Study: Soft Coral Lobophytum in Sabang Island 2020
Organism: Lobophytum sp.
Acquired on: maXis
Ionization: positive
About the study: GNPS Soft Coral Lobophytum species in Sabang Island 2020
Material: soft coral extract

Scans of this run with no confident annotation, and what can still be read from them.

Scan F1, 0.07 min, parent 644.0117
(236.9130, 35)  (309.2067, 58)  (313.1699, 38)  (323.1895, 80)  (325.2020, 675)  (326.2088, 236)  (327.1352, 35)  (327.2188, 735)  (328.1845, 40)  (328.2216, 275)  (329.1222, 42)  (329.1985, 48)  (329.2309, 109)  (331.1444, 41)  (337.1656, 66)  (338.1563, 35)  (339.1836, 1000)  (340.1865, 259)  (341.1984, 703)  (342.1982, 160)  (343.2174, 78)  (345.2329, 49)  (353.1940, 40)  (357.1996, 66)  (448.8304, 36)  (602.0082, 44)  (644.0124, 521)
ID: Reads as inorganic or metal-containing ion. This scan alone may not settle the call.

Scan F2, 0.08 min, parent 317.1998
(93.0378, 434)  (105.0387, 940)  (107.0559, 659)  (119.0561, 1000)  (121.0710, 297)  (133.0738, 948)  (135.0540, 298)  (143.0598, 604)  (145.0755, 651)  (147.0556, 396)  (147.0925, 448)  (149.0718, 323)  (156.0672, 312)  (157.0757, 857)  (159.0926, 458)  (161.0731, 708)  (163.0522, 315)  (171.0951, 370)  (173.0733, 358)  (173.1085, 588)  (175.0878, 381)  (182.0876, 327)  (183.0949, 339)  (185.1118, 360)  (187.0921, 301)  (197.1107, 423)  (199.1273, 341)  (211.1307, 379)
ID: Low-mass fragments fit 157.0757 C10H9N2+, 145.0755 C9H9N2+. No formula scored well. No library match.

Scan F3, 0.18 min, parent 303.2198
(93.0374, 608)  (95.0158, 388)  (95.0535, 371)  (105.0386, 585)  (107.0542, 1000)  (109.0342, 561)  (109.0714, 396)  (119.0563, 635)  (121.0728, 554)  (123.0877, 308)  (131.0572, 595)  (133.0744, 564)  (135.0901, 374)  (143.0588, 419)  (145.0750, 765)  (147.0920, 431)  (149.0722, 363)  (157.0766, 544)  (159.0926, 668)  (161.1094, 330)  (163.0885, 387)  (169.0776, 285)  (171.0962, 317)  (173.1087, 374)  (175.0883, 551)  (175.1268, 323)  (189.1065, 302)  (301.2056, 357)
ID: No formula scored well. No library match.

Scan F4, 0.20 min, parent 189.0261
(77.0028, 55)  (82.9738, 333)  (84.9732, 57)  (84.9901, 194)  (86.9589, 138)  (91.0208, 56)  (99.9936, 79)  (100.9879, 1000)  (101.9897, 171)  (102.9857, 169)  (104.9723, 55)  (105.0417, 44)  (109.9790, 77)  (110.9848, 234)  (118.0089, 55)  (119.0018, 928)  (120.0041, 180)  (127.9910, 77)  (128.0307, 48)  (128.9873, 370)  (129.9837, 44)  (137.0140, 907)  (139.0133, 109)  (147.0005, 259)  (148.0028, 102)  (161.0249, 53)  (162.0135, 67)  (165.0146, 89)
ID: Reads as inorganic or metal-containing ion. This scan alone may not settle the call.

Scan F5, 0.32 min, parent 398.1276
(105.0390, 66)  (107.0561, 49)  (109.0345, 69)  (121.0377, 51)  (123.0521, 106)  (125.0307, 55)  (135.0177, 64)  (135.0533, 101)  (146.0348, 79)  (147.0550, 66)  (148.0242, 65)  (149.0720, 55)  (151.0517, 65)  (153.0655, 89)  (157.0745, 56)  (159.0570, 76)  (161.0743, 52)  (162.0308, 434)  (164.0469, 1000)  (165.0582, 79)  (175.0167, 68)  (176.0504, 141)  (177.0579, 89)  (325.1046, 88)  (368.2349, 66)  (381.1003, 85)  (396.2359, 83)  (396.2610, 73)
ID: Low-mass fragments fit 153.0655 C7H9N2O2+, 147.0550 C8H7N2O+. No formula scored well. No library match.

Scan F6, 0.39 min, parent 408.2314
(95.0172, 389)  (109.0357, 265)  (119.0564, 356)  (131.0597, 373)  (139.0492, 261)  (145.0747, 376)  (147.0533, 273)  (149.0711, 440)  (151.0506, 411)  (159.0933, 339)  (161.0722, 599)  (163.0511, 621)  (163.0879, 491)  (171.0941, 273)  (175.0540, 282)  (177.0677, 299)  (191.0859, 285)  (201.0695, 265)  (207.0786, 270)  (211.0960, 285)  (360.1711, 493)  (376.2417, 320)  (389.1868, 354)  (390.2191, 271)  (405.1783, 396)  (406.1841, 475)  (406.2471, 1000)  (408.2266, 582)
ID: Losses from the precursor: H2O to 390.2191. No formula scored well. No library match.

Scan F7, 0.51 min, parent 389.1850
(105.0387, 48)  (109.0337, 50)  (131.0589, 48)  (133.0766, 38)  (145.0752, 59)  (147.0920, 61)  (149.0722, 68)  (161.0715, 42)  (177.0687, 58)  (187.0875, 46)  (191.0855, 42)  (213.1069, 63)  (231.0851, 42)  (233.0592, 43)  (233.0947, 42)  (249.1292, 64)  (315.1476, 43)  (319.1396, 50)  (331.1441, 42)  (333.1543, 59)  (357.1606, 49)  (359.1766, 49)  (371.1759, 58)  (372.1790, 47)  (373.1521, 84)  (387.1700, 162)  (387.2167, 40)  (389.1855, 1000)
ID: Best ion formula, uncertain: C24H25N2O3+. Possibly formed in the source.

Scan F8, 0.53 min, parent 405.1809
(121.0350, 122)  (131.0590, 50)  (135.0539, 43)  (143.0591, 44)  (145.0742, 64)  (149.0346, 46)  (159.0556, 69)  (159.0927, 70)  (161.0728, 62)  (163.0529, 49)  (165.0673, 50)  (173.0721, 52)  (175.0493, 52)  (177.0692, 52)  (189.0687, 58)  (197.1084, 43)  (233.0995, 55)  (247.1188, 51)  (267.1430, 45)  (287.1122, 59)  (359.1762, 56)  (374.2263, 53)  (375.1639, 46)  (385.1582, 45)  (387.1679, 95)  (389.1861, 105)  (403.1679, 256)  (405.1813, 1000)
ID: Best ion formula, uncertain: C24H25N2O4+. This scan alone may not settle the call.

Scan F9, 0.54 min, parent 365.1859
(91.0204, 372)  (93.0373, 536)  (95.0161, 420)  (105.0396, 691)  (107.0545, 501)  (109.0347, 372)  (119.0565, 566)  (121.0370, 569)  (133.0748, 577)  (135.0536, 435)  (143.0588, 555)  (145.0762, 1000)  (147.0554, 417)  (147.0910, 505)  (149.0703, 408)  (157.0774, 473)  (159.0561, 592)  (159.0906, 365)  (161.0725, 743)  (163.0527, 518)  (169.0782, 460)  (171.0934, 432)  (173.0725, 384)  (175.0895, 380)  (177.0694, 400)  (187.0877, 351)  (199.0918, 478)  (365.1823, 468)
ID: Low-mass fragments fit 145.0762 C9H9N2+. No formula scored well. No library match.

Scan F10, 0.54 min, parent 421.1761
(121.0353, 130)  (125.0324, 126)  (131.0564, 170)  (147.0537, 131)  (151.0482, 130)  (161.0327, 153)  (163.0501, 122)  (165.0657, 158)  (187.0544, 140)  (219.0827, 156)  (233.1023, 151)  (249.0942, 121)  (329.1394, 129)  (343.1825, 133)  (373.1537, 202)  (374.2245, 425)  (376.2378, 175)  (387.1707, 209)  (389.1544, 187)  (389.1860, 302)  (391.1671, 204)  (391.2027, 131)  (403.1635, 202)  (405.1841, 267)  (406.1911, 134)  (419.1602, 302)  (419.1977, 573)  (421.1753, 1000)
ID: Best ion formula, uncertain: C24H25N2O5+. This scan alone may not settle the call.

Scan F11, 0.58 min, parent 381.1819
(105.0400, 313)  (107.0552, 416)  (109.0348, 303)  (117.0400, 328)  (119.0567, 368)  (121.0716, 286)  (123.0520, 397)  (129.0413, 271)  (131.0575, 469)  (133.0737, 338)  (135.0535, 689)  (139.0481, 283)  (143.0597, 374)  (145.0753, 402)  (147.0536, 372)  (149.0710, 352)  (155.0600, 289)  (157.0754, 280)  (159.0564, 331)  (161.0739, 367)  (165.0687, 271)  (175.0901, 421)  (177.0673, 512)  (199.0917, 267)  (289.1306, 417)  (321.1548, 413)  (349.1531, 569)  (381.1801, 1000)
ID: Composition C22H25N2O4+; not identified further. This scan alone may not settle the call.

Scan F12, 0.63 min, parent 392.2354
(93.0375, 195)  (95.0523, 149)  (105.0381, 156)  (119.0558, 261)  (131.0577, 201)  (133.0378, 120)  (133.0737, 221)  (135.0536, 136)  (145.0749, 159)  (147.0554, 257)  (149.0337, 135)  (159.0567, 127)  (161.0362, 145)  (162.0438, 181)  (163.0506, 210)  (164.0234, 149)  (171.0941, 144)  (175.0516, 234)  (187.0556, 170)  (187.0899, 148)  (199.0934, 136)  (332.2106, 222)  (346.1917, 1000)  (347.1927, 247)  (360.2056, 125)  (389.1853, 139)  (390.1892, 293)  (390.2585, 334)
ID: Losses from the precursor: C2H6O to 346.1917. No formula scored well. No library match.

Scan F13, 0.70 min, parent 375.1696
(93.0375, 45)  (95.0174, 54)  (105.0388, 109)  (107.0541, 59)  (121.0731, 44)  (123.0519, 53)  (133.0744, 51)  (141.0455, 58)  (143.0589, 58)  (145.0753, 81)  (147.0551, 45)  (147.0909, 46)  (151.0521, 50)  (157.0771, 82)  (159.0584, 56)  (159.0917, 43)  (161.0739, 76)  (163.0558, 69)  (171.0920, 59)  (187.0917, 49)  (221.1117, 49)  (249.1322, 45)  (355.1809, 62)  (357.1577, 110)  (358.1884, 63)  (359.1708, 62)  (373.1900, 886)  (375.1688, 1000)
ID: Losses from the precursor: H2O to 357.1577. Low-mass fragments fit 171.0920 C11H11N2+. No formula scored well. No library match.

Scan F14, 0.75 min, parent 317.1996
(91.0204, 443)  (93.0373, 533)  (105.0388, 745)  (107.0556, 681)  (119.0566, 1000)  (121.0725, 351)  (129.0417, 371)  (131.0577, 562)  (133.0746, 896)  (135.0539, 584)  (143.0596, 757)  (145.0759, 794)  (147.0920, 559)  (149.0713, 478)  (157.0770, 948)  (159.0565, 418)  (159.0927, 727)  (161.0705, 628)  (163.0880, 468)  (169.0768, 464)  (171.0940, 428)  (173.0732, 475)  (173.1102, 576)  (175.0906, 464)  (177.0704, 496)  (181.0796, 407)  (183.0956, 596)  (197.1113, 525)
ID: Low-mass fragments fit 145.0759 C9H9N2+. No formula scored well. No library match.

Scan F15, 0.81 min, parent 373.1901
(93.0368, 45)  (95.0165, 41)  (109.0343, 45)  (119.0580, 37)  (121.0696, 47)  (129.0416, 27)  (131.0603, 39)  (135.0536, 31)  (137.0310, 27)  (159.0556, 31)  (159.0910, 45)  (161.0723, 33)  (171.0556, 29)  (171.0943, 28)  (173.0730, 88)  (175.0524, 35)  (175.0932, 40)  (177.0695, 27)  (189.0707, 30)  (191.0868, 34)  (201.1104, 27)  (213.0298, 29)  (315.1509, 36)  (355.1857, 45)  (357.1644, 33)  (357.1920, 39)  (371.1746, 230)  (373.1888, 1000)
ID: No formula scored well. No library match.

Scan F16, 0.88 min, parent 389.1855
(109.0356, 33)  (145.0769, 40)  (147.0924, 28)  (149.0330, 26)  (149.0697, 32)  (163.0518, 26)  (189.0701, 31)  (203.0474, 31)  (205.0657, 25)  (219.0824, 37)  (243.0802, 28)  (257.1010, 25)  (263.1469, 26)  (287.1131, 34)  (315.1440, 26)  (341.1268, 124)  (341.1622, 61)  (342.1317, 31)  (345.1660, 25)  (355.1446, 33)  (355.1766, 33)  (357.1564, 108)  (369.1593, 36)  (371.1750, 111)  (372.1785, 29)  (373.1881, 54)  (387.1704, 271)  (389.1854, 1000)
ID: Best ion formula, uncertain: C24H25N2O3+.

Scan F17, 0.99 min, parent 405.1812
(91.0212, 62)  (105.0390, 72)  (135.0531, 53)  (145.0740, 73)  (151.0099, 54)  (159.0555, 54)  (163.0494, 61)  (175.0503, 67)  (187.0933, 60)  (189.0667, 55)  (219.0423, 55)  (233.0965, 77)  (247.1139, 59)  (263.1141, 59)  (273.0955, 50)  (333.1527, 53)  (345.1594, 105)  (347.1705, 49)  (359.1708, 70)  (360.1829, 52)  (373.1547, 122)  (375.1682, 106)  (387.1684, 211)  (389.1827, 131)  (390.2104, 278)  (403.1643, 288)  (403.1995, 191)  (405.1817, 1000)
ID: Losses from the precursor: CH4O to 373.1547, C2H4O2 to 345.1594. No formula scored well. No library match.

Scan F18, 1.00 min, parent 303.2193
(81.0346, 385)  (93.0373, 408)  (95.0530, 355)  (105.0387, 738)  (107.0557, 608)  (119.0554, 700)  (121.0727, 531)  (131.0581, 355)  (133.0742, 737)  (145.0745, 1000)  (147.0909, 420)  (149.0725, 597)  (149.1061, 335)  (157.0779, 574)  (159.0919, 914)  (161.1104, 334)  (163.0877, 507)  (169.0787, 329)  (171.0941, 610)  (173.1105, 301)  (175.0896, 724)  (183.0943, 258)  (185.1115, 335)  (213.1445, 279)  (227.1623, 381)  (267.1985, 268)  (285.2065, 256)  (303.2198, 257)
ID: Losses from the precursor: 2 H2O to 267.1985. No formula scored well. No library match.

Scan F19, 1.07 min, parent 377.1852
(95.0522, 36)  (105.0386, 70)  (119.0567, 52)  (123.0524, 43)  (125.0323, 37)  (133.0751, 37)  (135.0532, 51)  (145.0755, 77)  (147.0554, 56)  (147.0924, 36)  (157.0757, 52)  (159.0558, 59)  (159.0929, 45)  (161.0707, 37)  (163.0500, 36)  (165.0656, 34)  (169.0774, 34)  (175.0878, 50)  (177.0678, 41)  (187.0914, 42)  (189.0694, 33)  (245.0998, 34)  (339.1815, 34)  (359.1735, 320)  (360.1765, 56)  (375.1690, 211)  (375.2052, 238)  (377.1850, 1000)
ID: Losses from the precursor: H2O to 359.1735. Low-mass fragments fit 157.0757 C10H9N2+, 145.0755 C9H9N2+. No formula scored well. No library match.
